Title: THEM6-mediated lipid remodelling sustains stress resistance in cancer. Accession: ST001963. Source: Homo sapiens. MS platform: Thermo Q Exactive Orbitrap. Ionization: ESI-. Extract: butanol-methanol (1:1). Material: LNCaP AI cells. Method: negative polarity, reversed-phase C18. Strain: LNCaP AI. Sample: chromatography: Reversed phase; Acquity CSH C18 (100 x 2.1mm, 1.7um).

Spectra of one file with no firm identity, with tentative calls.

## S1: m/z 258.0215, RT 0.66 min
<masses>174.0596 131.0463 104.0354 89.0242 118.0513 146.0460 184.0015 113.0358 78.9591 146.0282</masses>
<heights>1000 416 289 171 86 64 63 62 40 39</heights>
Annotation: Not annotated.

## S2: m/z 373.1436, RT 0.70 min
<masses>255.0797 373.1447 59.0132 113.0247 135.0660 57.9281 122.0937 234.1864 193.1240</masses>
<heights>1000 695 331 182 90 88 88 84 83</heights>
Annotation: No annotation.

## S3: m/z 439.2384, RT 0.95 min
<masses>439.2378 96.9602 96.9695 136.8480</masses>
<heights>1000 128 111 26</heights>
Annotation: Best ion formula, uncertain: C20H39O8S-. Another ion of the same compound would help confirm this.

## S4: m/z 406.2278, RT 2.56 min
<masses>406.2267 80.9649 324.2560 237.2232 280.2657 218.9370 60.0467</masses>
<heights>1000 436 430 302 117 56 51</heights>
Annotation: Ranked ion formulas (unconfirmed): C19H36NO6S- 0.24.

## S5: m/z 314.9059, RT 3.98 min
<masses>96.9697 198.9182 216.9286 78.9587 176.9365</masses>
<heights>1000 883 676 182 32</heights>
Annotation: Likely inorganic or metal-containing ion. Estimated probability 0.80.

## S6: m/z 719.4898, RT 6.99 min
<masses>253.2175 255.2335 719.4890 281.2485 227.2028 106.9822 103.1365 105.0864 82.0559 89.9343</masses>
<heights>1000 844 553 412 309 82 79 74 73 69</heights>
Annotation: Best ion formula, uncertain: C38H72O10P-.
Peak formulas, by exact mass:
- 719.4890 C38H72O10P- (precursor)
- 281.2485 C18H33O2-
- 255.2335 C16H31O2-
- 253.2175 C16H29O2-
- 227.2028 C14H27O2-

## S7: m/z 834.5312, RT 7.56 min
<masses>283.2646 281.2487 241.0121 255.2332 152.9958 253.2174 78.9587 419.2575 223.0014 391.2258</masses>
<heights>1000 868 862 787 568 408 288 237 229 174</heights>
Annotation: A weak lead: PS 40:6, C46H78NO10P, [M-H]-. Estimated probability 0.67.
Peak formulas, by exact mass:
- 419.2575 C21H40O6P-
- 391.2258 C19H36O6P-
- 283.2646 C18H35O2-
- 281.2487 C18H33O2-
- 255.2332 C16H31O2-
- 253.2174 C16H29O2-
- 241.0121 C6H10O8P-
- 223.0014 C6H8O7P-
- 152.9958 C3H6O5P-
- 78.9587 O3P-

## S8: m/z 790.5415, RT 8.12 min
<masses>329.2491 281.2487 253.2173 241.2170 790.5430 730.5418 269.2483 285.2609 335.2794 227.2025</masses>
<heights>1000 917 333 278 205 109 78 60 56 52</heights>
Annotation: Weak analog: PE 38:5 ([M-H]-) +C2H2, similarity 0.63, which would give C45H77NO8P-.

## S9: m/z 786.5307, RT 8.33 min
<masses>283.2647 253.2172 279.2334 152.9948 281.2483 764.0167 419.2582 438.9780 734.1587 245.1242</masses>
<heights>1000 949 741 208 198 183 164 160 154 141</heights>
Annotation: C42H77NO10P-; most likely C42H78NO10P as [M-H]-. No structure assigned. Class: Glycerophospholipids. Estimated probability 0.89.
Peak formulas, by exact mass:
- 283.2647 C18H35O2-
- 281.2483 C18H33O2-
- 279.2334 C18H31O2-
- 253.2172 C16H29O2-

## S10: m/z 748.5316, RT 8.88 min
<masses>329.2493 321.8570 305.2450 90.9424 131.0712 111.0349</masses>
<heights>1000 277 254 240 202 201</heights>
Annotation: C43H75NO7P-; most likely C43H76NO7P as [M-H]-. No structure assigned. Class: Glycerophospholipids. Estimated probability 0.77.
Peak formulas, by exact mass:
- 329.2493 C22H33O2-
- 131.0712 C6H11O3-

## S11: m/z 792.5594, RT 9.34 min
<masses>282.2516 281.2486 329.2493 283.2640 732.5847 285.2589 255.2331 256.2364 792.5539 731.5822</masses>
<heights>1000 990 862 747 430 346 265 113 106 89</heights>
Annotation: Ion formula C45H79NO8P-; adduct and structure open. Class: Glycerophospholipids. Estimated probability 0.99.
Peak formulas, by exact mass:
- 792.5539 C45H79NO8P- (precursor)
- 329.2493 C22H33O2-
- 285.2589 C21H33-
- 283.2640 C18H35O2-
- 281.2486 C18H33O2-
- 255.2331 C16H31O2-

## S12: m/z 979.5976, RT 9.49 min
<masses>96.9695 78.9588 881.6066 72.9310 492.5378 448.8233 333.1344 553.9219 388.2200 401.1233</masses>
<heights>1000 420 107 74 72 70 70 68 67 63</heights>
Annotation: A weak lead: PI O-42:8, C51H85O12P, [M+CH3COO]-. Estimated probability 0.56.
Peak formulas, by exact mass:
- 333.1344 C18H21O6-
- 96.9695 H2O4P-
- 78.9588 O3P-

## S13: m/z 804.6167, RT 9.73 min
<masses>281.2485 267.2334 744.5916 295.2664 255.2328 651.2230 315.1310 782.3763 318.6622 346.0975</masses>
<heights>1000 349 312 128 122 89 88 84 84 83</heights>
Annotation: C44H87NO9P-; most likely C43H86NO7P as [M+HCOO]-. No structure assigned. Class: Glycerophospholipids. Estimated probability 0.85.
Peak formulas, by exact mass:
- 744.5916 C42H83NO7P- (loss of C2H4O2)
- 281.2485 C18H33O2-
- 267.2334 C17H31O2-
- 255.2328 C16H31O2-

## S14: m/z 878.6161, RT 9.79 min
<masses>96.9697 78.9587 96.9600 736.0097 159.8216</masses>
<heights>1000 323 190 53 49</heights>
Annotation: A weak lead: PS 38:0, C44H86NO10P, [M+CH3COO]-. Estimated probability 0.53.
Peak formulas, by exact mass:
- 96.9697 H2O4P-
- 78.9587 O3P-

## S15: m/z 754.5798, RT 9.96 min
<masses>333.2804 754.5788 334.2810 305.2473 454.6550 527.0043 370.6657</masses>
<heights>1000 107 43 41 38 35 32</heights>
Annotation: A weak lead: PE O-38:3, C43H82NO7P, [M-H]-. Estimated probability 0.55.
Peak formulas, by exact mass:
- 754.5788 C43H81NO7P- (precursor)
- 333.2804 C22H37O2-

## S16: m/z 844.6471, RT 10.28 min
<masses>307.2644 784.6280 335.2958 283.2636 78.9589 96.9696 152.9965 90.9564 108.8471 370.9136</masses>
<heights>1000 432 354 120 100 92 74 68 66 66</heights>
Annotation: Best ion formula, uncertain: C47H91NO9P-. Estimated probability 0.56.
Peak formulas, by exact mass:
- 335.2958 C22H39O2-
- 307.2644 C20H35O2-
- 283.2636 C18H35O2-
- 152.9965 C3H6O5P-
- 96.9696 H2O4P-
- 78.9589 O3P-

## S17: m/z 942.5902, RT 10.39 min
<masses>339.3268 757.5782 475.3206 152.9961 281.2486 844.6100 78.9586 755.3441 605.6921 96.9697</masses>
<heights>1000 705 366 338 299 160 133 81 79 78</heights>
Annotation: Neutral losses: H3PO4 to 844.6100.

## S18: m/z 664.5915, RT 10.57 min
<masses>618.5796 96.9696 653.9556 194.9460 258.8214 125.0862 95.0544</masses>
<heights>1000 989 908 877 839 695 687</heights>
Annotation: Best ion formula, uncertain: C41H78NO5-. Some main peaks are unassigned, so the spectrum may be mixed.

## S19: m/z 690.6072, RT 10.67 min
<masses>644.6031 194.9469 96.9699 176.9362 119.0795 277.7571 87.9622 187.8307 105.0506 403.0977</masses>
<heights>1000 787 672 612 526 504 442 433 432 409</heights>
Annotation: Best ion formula, uncertain: C43H80NO5-. Some main peaks are unassigned, so the spectrum may be mixed.

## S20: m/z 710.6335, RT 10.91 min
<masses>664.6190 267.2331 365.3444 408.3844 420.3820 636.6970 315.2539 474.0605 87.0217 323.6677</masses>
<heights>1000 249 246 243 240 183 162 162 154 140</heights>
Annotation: Ion formula C43H84NO6-; adduct and structure open.

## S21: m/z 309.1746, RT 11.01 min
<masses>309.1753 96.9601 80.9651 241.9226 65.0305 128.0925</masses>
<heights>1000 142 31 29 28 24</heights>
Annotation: Ranked ion formulas (unconfirmed): C14H29O5S- 0.25.

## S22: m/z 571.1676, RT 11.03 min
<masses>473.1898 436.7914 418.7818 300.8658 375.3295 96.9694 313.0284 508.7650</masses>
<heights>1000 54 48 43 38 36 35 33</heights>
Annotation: Ranked ion formulas (unconfirmed): C18H36O18P- 0.87. Neutral losses: H3PO4 to 473.1898.

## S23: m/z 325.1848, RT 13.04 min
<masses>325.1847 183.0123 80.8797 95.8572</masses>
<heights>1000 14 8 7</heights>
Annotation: Best ion formula, uncertain: C18H29O3S-.

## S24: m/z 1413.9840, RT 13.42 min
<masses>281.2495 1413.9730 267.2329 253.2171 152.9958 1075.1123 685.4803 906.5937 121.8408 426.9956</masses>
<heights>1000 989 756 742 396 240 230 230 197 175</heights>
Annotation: A weak lead: CL 69:4, C78H144O17P2, [M-H]-. Estimated probability 0.68.
Peak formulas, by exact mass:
- 1413.9730 C78H143O17P2- (precursor)
- 281.2495 C18H33O2-
- 267.2329 C17H31O2-
- 253.2171 C16H29O2-
- 152.9958 C3H6O5P-

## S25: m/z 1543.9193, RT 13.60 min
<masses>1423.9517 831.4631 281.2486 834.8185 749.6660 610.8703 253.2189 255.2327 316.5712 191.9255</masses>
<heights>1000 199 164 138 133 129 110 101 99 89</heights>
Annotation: Best ion formula, uncertain: C80H135O28-. Estimated probability 0.66.
Peak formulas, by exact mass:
- 281.2486 C18H33O2-
- 255.2327 C16H31O2-

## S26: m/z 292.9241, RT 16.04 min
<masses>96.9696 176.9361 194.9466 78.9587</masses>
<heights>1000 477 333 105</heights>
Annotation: Likely inorganic or metal-containing ion. Estimated probability 0.80.

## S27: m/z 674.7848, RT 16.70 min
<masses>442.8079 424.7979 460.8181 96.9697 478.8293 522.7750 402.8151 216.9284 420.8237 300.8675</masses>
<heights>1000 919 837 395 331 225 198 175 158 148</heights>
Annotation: Likely inorganic or metal-containing ion. Estimated probability 0.80.

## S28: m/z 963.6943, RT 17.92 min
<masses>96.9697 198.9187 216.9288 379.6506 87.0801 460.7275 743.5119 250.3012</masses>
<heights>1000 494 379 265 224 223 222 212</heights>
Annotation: Best ion formula, uncertain: C52H100O13P-. Some main peaks are unassigned, so the spectrum may be mixed.

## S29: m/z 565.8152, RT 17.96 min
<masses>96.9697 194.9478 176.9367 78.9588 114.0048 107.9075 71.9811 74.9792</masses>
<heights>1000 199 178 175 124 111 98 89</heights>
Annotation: Likely inorganic or metal-containing ion. Estimated probability 0.80.

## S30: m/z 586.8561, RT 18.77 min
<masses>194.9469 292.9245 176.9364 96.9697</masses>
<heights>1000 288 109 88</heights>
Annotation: Likely inorganic or metal-containing ion. Estimated probability 0.80.

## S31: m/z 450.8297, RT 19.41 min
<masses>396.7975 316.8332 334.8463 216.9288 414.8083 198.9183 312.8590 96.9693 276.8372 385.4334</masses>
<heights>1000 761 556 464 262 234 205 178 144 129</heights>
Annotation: Likely inorganic or metal-containing ion. Estimated probability 0.80.
